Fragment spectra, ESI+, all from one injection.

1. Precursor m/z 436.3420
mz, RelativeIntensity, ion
57.071, 8, C4H9+
71.086, 18, C5H11+
149.023, 100, C8H5O3+
150.027, 4, 
167.034, 17, C8H7O4+
279.159, 3, 
-> C26H46NO4+; most likely C26H42O4 as [M+NH4]+. No structure assigned. Likely class: Benzene and substituted derivatives. Estimated probability 0.93. tR 1 s.
Structure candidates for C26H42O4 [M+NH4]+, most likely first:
Dinonyl phthalate, CCCCCCCCCOC(=O)c1ccccc1C(=O)OCCCCCCCCC: 11%
Octyl decyl phthalate, CCCCCCCCCCOC(=O)c1ccccc1C(=O)OCCCCCCCC: 5%
1-O-heptyl 2-O-undecyl benzene-1,2-dicarboxylate, CCCCCCCCCCCOC(=O)c1ccccc1C(=O)OCCCCCCC: 4%
bis(2-ethylheptyl) benzene-1,2-dicarboxylate, CCCCCC(CC)COC(=O)c1ccccc1C(=O)OCC(CC)CCCCC: 3%
something else: 77%

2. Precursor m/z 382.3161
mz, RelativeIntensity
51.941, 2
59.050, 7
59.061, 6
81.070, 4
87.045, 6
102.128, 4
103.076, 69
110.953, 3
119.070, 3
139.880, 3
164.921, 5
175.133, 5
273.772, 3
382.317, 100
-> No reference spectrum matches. Ranked ion formulas (unconfirmed): C20H40N5O2+ 0.19. Low-mass fragments fit 102.128 C6H16N+, 87.045 C4H7O2+, 81.070 C6H9+, 59.061 C2H7N2+, 59.050 C3H7O+. tR 2 s.

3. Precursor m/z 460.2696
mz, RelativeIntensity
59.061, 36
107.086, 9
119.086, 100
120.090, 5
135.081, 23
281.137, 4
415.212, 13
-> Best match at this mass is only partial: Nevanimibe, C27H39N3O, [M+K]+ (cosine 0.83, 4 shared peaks). Ranked ion formulas (unconfirmed): C27H34N5O2+ 0.11. Neutral losses: C2H7N to 415.212. Low-mass fragments fit 119.086 C9H11+, 107.086 C8H11+, 59.061 C2H7N2+. tR 5 s.

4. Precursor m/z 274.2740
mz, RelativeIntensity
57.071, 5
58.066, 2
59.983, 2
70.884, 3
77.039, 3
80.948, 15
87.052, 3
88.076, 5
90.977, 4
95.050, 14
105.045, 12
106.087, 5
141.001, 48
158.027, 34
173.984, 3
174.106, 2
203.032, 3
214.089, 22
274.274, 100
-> The ion is C16H36NO2+. Some main peaks are unassigned, so the spectrum may be mixed. tR 8 s.

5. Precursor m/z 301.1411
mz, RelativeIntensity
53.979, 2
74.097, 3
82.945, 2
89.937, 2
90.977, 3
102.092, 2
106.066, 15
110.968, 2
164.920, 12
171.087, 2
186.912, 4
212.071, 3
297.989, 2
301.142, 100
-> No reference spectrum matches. No confident formula. Low-mass fragments fit 106.066 C7H8N+, 74.097 C4H12N+. tR 12 s.

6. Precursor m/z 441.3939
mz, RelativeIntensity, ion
55.055, 7, C4H7+
57.071, 62, C4H9+
58.944, 5, 
59.061, 100, 
66.928, 6, 
71.086, 74, C5H11+
83.050, 9, C5H7O+
85.102, 46, C6H13+
90.977, 9, 
101.060, 59, C5H9O2+
111.044, 48, C6H7O2+
129.055, 76, C6H9O3+
147.066, 47, C6H11O4+
241.180, 8, C14H25O3+
-> C27H53O4+; most likely C27H52O4 as [M+H]+. No structure assigned. Likely class: Fatty Acyls. Estimated probability 0.90. tR 15 s.
Structure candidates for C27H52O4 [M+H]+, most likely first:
CCCCCCCCCCCCCOC(=O)CCCCC(=O)OCCCCCCCC (in silico): 14%
something else: 86%

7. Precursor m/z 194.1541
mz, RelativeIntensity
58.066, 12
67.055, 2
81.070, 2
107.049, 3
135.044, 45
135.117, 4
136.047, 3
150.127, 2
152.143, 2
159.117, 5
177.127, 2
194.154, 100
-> C12H20NO+; most likely C12H19NO as [M+H]+. No structure assigned. tR 25 s.

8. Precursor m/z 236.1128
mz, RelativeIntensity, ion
57.034, 5, C3H5O+
113.060, 15, C6H9O2+
159.065, 100, C7H11O4+ (loss of C2H7NO2)
160.069, 3, 
177.054, 3, 
194.154, 11, 
219.048, 6, 
-> [M+NH4]+ of C9H14O6; probably triacetin, CC(=O)OCC(COC(C)=O)OC(C)=O or a near isomer. Estimated probability 0.83. tR 26 s.
Structure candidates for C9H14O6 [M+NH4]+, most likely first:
triacetin, CC(=O)OCC(COC(C)=O)OC(C)=O: 42%
1,1-diacetyloxypropan-2-yl acetate, CC(=O)OC(C)C(OC(C)=O)OC(C)=O: 4%
something else: 54%

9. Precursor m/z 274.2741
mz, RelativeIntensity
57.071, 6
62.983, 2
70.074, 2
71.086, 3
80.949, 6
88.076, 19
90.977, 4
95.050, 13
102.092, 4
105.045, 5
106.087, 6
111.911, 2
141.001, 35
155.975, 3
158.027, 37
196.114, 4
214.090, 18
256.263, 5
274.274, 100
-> The ion is C16H36NO2+. tR 28 s.

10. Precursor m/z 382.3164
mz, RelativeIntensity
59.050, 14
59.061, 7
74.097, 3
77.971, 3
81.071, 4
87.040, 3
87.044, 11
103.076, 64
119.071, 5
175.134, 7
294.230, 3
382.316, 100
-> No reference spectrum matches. No confident formula. Low-mass fragments fit 119.071 C5H11O3+, 87.044 C4H7O2+, 81.071 C6H9+, 74.097 C4H12N+, 59.061 C2H7N2+, 59.050 C3H7O+. tR 29 s.

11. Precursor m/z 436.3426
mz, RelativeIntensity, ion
57.071, 7, C4H9+
59.061, 4, 
71.086, 18, C5H11+
149.023, 100, C8H5O3+
150.027, 4, 
167.034, 18, C8H7O4+
279.158, 5, C16H23O4+
-> C26H46NO4+; most likely C26H42O4 as [M+NH4]+. No structure assigned. Likely class: Benzene and substituted derivatives. Estimated probability 0.92. tR 36 s.
Structure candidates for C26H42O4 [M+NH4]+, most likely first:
Dinonyl phthalate, CCCCCCCCCOC(=O)c1ccccc1C(=O)OCCCCCCCCC: 11%
Octyl decyl phthalate, CCCCCCCCCCOC(=O)c1ccccc1C(=O)OCCCCCCCC: 5%
1-O-heptyl 2-O-undecyl benzene-1,2-dicarboxylate, CCCCCCCCCCCOC(=O)c1ccccc1C(=O)OCCCCCCC: 4%
bis(2-ethylheptyl) benzene-1,2-dicarboxylate, CCCCCC(CC)COC(=O)c1ccccc1C(=O)OCC(CC)CCCCC: 3%
something else: 77%

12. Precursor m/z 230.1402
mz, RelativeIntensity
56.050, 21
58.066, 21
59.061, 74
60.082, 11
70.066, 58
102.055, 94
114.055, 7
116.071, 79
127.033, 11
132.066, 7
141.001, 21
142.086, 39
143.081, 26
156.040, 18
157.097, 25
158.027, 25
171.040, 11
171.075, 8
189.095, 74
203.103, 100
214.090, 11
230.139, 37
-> Tentative composition C11H20NO4+. A better scan would help confirm this. tR 36 s.

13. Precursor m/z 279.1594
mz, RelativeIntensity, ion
57.071, 4, C4H9+
71.050, 10, C4H7O+
82.990, 12, 
83.050, 11, C5H7O+
97.005, 16, 
101.060, 6, C5H9O2+
117.010, 4, 
119.071, 8, C5H11O3+
135.021, 4, 
149.023, 100, C8H5O3+
150.027, 6, 
165.031, 4, 
183.042, 13, 
197.057, 5, 
201.052, 10, 
215.068, 6, 
221.018, 4, 
229.002, 5, 
-> C16H23O4+; most likely C16H22O4 as [M+H]+. No structure assigned. Likely class: Benzene and substituted derivatives. Estimated probability 0.90. tR 37 s.
Structure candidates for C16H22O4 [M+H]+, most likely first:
Dibutyl phthalate, CCCCOC(=O)c1ccccc1C(=O)OCCCC: 26%
Octyl hydrogen phthalate, CCCCCCCCOC(=O)c1ccccc1C(=O)O: 8%
Diisobutyl phthalate, CC(C)COC(=O)c1ccccc1C(=O)OCC(C)C: 8%
Butyl isobutyl phthalate, CCCCOC(=O)c1ccccc1C(=O)OCC(C)C: 4%
something else: 54%

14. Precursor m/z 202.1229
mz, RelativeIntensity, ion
58.066, 1, 
62.061, 3, C2H8NO+
70.066, 4, C4H8N+
71.050, 5, C4H7O+
82.990, 2, 
83.050, 2, C5H7O+
98.097, 3, C6H12N+
100.076, 4, C5H10NO+
101.060, 2, 
102.055, 2, 
102.092, 11, C5H12NO+
114.055, 2, 
116.071, 4, 
119.071, 2, 
144.102, 5, 
173.083, 1, 
174.091, 42, C11H12NO+ (loss of C2H4)
175.095, 3, 
202.123, 100, precursor
-> Tentative composition C13H16NO+. Estimated probability 0.61. tR 37 s.
Structure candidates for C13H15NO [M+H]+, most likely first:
6-ethoxy-2,4-dimethylquinoline, CCOc1ccc2nc(C)cc(C)c2c1: 33%
something else: 67%

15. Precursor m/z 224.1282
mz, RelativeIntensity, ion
56.050, 11, C3H6N+
58.066, 15, C3H8N+
60.081, 13, C3H10N+
69.034, 17, C4H5O+
71.050, 23, C4H7O+
79.055, 15, C6H7+
82.990, 66, 
83.050, 28, C5H7O+
85.029, 12, C4H5O2+
88.113, 15, C5H14N+
93.070, 50, C7H9+
100.040, 25, C4H6NO2+
102.128, 62, 
114.055, 46, C5H8NO2+
121.065, 27, C8H9O+
132.029, 10, 
132.066, 12, C5H10NO3+ (loss of C7H8)
149.024, 11, 
160.060, 60, 
165.055, 55, C9H9O3+ (loss of C3H9N)
183.042, 78, 
224.128, 100, precursor
-> The ion is C12H18NO3+. A better scan would help confirm this. Estimated probability 0.98. tR 37 s.

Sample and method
Sample: run type: pooled QC
Study: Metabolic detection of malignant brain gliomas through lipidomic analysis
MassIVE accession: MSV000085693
